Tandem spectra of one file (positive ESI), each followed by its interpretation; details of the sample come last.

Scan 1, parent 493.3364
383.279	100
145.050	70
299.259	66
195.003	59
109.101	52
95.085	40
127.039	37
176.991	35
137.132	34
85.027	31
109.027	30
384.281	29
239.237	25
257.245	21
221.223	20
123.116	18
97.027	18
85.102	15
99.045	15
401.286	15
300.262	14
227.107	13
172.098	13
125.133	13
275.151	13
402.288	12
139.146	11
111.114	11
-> Ion C25H49O9+, likely [M+H]+ of C25H48O9; structure open. A better scan would help confirm this. Confidence 0.90. Observed at 6.5 min.
Peak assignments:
- 85.027 = C4H5O2+
- 85.102 = C6H13+
- 95.085 = C7H11+
- 97.027 = C5H5O2+
- 99.045 = C5H7O2+
- 109.027 = C6H5O2+
- 109.101 = C8H13+
- 123.116 = C9H15+
- 125.133 = C9H17+
- 127.039 = C6H7O3+
- 137.132 = C10H17+
- 145.050 = C6H9O4+
- 227.107 = C15H15O2+
- 239.237 = C16H31O+
- 257.245 = C16H33O2+
- 275.151 = C13H23O6+
- 299.259 = C18H35O3+
- 383.279 = C22H39O5+
- 401.286 = C22H41O6+

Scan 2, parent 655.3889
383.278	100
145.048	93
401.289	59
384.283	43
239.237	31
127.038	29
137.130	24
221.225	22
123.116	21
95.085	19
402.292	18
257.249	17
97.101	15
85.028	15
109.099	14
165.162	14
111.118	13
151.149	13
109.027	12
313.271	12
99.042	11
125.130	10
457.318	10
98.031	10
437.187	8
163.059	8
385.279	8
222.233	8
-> Best ion formula, uncertain: C31H59O14+. Observed at 6.5 min.
Peak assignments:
- 85.028 = C4H5O2+
- 95.085 = C7H11+
- 97.101 = C7H13+
- 109.027 = C6H5O2+
- 111.118 = C8H15+
- 123.116 = C9H15+
- 127.038 = C6H7O3+
- 145.048 = C6H9O4+
- 151.149 = C11H19+
- 163.059 = C6H11O5+
- 165.162 = C12H21+
- 221.225 = C16H29+
- 239.237 = C16H31O+
- 257.249 = C16H33O2+
- 313.271 = C19H37O3+
- 383.278 = C22H39O5+
- 401.289 = C22H41O6+
- 437.187 = C15H33O14+
- 457.318 = C25H45O7+

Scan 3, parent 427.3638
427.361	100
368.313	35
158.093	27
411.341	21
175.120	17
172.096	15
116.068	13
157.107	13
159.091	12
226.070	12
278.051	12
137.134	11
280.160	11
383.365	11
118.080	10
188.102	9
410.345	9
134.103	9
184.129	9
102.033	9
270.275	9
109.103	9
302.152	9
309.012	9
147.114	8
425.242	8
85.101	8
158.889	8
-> Best ion formula, uncertain: C23H47N4O3+. Class: Carboxylic acids and derivatives. Confidence 0.60. Observed at 6.5 min.
Peak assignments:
- 85.101 = C6H13+
- 102.033 = C7H4N+
- 137.134 = C10H17+
- 147.114 = C6H15N2O2+
- 157.107 = C6H13N4O+
- 158.093 = C6H12N3O2+
- 159.091 = C10H11N2+
- 172.096 = C8H14NO3+
- 175.120 = C6H15N4O2+
- 188.102 = C7H14N3O3+
- 368.313 = C22H42NO3+
- 427.361 = C23H47N4O3+ precursor

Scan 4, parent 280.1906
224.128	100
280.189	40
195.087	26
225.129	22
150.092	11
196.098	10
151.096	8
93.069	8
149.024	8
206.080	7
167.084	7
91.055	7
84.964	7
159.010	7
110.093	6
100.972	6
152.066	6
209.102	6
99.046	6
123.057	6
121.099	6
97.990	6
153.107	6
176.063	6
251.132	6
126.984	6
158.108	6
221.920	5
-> Ion C16H26NO3+, likely [M+H]+ of C16H25NO3; structure open. Confidence 0.74. Observed at 6.6 min.
Peak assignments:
- 91.055 = C7H7+
- 93.069 = C7H9+
- 99.046 = C5H7O2+
- 149.024 = C8H5O3+
- 150.092 = C9H12NO+
- 196.098 = C10H14NO3+
- 224.128 = C12H18NO3+
- 280.189 = C16H26NO3+ precursor

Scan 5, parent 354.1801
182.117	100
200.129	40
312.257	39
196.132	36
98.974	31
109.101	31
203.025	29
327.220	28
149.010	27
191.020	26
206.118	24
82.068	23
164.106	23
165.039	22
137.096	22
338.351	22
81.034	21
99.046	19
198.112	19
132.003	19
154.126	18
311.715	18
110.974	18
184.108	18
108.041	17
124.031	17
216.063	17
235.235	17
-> By mass alone: 99.046 C5H7O2+. Formula: undetermined. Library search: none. Observed at 6.7 min.

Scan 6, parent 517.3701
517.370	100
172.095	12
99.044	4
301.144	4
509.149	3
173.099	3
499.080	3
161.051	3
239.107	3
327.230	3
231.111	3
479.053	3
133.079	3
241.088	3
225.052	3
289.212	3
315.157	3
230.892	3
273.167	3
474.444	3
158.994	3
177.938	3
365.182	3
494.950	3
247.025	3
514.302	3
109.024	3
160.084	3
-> Best ion formula, uncertain: C26H54NaO8+. This ion alone may not settle the call. Observed at 7.3 min.

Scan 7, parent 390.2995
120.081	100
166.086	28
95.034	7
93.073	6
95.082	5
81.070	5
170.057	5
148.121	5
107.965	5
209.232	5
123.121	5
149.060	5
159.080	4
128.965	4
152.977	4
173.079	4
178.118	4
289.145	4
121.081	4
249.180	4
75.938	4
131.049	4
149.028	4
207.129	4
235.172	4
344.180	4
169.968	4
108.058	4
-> [M+H]+ of C24H39NO3; probably Phe-C15:0, CCCCCCCCCCCCCCC(=O)NC(Cc1ccccc1)C(=O)O or a near isomer. Confidence 0.75. Observed at 8.2 min.
Structure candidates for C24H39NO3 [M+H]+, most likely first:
- Phe-C15:0, CCCCCCCCCCCCCCC(=O)NC(Cc1ccccc1)C(=O)O, p=0.18
- not listed, p=0.82
Peak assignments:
- 81.070 = C6H9+
- 120.081 = C8H10N+
- 131.049 = C9H7O+
- 149.060 = C9H9O2+
- 159.080 = C11H11O+
- 166.086 = C9H12NO2+
- 235.172 = C15H23O2+

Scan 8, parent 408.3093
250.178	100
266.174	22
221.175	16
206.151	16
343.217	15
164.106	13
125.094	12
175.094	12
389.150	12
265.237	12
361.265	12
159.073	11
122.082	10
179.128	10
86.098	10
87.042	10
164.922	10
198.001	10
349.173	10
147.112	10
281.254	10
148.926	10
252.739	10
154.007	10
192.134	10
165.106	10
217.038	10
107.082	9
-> Best ion formula, uncertain: C24H42NO4+. This ion alone may not settle the call. Confidence 0.55. Observed at 8.7 min.
Peak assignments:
- 125.094 = C8H13O+
- 164.106 = C10H14NO+
- 179.128 = C8H19O4+
- 221.175 = C11H25O4+
- 250.178 = C15H24NO2+
- 266.174 = C15H24NO3+

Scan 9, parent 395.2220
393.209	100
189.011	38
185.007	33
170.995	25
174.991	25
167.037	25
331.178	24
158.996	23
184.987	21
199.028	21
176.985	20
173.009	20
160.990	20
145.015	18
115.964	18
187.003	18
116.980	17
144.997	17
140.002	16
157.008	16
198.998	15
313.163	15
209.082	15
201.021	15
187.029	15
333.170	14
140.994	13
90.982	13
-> Ranked ion formulas (unconfirmed): C17H35N2O6S+ 0.14. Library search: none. Observed at 8.7 min.

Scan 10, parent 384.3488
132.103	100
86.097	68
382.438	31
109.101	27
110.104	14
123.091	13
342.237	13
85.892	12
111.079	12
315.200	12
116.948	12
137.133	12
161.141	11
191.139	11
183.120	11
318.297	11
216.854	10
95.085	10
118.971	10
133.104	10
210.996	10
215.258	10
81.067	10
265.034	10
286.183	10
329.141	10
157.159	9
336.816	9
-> Ion C23H46NO3+, likely [M+H]+ of C23H45NO3; structure open. Class: Carboxylic acids and derivatives. Confidence 0.75. Observed at 8.8 min.
Peak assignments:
- 86.097 = C5H12N+
- 95.085 = C7H11+
- 109.101 = C8H13+
- 111.079 = C7H11O+
- 132.103 = C6H14NO2+
- 137.133 = C10H17+
- 157.159 = C10H21O+
- 318.297 = C18H40NO3+

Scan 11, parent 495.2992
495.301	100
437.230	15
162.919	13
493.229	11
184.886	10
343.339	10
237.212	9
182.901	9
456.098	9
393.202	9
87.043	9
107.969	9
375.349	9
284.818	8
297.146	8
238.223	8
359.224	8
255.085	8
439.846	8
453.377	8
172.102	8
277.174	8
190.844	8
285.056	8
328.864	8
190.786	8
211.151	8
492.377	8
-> Best ion formula, uncertain: C29H45NaO3P+. This ion alone may not settle the call. Observed at 9.5 min.

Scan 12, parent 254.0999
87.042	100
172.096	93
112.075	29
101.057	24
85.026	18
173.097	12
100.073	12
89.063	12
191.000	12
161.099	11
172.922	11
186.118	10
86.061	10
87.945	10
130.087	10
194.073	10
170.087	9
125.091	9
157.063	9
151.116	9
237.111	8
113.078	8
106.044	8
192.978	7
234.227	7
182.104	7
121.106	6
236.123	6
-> By mass alone: 87.042 C4H7O2+, 86.061 C4H8NO+. Formula: undetermined. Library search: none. Observed at 9.7 min.

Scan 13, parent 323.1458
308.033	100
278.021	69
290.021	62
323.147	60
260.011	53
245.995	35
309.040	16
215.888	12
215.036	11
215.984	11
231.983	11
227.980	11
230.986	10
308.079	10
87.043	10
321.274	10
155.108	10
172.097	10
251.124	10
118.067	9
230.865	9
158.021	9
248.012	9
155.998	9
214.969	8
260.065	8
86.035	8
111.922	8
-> By mass alone: 155.108 C9H15O2+, 87.043 C4H7O2+. Formula: undetermined. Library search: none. Observed at 10.0 min.

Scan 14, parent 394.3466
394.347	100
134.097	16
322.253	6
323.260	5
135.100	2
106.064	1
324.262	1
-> [M+H]+ of C28H43N, probably DODPA, CC(C)(C)CC(C)(C)c1ccc(Nc2ccc(C(C)(C)CC(C)(C)C)cc2)cc1. Confidence 0.71. Observed at 10.1 min.
Structure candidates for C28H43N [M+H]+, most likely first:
- DODPA, CC(C)(C)CC(C)(C)c1ccc(Nc2ccc(C(C)(C)CC(C)(C)C)cc2)cc1, p=0.71
- CCCCCC(C)(C)c1ccc(Nc2ccc(C(C)(C)CCCCC)cc2)cc1, p=0.12
- CCC(C)(C)C(C)(C)c1ccc(Nc2ccc(C(C)(C)C(C)(C)CC)cc2)cc1, p=0.04
- not listed, p=0.13
Peak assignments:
- 106.064 = C7H8N+
- 134.097 = C9H12N+
- 322.253 = C23H32N+
- 394.347 = C28H44N+ precursor

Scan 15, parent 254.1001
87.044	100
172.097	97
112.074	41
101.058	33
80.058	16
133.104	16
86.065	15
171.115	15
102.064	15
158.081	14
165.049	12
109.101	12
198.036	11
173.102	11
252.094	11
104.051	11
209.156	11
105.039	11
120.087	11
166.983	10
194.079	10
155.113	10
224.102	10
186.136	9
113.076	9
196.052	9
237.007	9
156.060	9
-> Ion C10H17NNaO5+, likely [M+Na]+ of C10H17NO5; structure open. Class: Carboxylic acids and derivatives. A better scan would help confirm this. Confidence 0.73. Observed at 10.2 min.
Structure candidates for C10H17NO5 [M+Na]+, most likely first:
- 2-[acetyl(2-acetyloxyethyl)amino]ethyl acetate, CC(=O)OCCN(CCOC(C)=O)C(C)=O, p=0.37
- not listed, p=0.63
Peak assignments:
- 87.044 = C4H7O2+
- 101.058 = C5H9O2+
- 104.051 = C7H6N+
- 109.101 = C8H13+
- 158.081 = C7H12NO3+
- 172.097 = C8H14NO3+
- 194.079 = C8H13NNaO3+
- 198.036 = C6H9NNaO5+

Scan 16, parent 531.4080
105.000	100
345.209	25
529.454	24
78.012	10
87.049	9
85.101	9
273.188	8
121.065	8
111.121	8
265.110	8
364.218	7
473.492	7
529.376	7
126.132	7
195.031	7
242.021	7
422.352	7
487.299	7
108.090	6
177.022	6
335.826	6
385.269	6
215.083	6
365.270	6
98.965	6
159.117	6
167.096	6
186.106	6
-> Tentatively Didodecyl 3,3'-sulphinylbispropionate, CCCCCCCCCCCCOC(=O)CC[S+]([O-])CCC(=O)OCCCCCCCCCCCC or a related isomer (C30H58O5S, [M+H]+). Confidence 0.68. Observed at 10.4 min.
Structure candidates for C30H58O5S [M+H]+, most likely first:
- Didodecyl 3,3'-sulphinylbispropionate, CCCCCCCCCCCCOC(=O)CC[S+]([O-])CCC(=O)OCCCCCCCCCCCC, p=0.68
- not listed, p=0.32
Peak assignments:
- 85.101 = C6H13+
- 105.000 = C3H5O2S+
- 121.065 = C8H9O+
- 159.117 = C12H15+
- 177.022 = C6H9O4S+
- 345.209 = C18H33O4S+
- 365.270 = C19H41O4S+

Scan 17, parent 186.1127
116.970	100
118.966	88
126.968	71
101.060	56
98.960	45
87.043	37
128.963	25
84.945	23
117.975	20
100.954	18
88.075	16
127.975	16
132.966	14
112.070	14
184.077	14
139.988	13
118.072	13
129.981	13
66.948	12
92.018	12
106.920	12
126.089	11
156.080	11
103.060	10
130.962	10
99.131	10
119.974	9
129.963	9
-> Reads as inorganic or metal-containing ion. A better scan would help confirm this. Confidence 0.76. Observed at 11.2 min.

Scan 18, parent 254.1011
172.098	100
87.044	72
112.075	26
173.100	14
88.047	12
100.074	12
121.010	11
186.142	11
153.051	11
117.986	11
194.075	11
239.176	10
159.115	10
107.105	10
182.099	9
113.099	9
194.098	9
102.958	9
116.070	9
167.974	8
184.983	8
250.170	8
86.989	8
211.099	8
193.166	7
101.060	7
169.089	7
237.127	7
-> Ion C10H17NNaO5+, likely [M+Na]+ of C10H17NO5; structure open. Class: Carboxylic acids and derivatives. A better scan would help confirm this. Confidence 0.74. Observed at 11.3 min.
Structure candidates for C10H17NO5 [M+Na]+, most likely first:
- 2-[acetyl(2-acetyloxyethyl)amino]ethyl acetate, CC(=O)OCCN(CCOC(C)=O)C(C)=O, p=0.37
- not listed, p=0.63
Peak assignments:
- 87.044 = C4H7O2+
- 100.074 = C5H10NO+
- 101.060 = C5H9O2+
- 116.070 = C5H10NO2+
- 153.051 = C6H10NaO3+
- 172.098 = C8H14NO3+

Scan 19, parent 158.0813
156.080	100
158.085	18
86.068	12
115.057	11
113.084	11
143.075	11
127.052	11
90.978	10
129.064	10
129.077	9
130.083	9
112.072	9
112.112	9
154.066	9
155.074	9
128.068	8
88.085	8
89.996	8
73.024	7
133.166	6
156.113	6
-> Best ion formula, uncertain: C7H12NO3+. Much of the strong signal is not assigned to this ion. Observed at 12.4 min.

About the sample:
Source given for the study: environmental samples
MS platform: maXis
Preparation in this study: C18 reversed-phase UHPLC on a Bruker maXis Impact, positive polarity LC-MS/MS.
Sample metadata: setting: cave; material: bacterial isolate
Data set: Cave Bacteria Metabolic Profiling
Keywords: Cave Bacteria
Repository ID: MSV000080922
